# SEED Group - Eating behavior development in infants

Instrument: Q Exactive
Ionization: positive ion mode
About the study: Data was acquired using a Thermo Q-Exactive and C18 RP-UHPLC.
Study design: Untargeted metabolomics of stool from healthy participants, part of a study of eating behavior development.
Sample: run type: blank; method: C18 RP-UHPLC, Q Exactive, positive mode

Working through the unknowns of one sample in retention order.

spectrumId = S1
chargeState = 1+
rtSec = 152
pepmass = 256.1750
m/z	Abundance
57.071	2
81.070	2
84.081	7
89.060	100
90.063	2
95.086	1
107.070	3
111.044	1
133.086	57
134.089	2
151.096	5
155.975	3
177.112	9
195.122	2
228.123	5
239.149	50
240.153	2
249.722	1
Likely pentaethylene glycol, OCCOCCOCCOCCOCCO or a close isomer (C10H22O6, [M+NH4]+). Class: Organooxygen compounds.
Assigned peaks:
  239.149 = C10H23O6+ (loss of NH3)
  177.112 = C8H17O4+ (loss of C2H9NO2)
  151.096 = C6H15O4+ (loss of C4H11NO2)
  133.086 = C6H13O3+ (loss of C4H13NO3)
  89.060 = C4H9O2+ (loss of C6H17NO4)
Candidates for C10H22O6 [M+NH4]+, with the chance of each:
  pentaethylene glycol, OCCOCCOCCOCCOCCO, p=45%
  none of these, p=55%

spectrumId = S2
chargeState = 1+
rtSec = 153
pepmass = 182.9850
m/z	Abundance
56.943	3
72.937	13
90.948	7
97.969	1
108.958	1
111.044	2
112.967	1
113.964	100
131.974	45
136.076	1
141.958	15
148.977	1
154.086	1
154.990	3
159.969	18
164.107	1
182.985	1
Likely inorganic or metal-containing ion.

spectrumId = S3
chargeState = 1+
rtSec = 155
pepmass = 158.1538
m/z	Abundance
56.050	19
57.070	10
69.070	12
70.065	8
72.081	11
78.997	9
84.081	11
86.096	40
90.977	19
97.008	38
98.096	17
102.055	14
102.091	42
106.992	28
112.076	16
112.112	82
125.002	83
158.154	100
Likely formula C9H19NO ([M+H]+, ion C9H20NO+). A better scan would help confirm this.
Assigned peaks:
  158.154 = C9H20NO+ precursor
  112.112 = C7H14N+ (loss of C2H6O)
  102.091 = C5H12NO+ (loss of C4H8)
  98.096 = C6H12N+ (loss of C3H8O)
  86.096 = C5H12N+ (loss of C4H8O)
  84.081 = C5H10N+ (loss of C4H10O)
  72.081 = C4H10N+ (loss of C5H10O)
  70.065 = C4H8N+ (loss of C5H12O)
  69.070 = C5H9+ (loss of C4H11NO)
  57.070 = C4H9+ (loss of C5H11NO)
  56.050 = C3H6N+ (loss of C6H14O)
Candidates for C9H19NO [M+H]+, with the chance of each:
  1-aminononan-3-one, CCCCCCC(=O)CCN, p=6%
  5-Nonanone, oxime, CCCCC(CCCC)=NO, p=5%
  none of these, p=89%
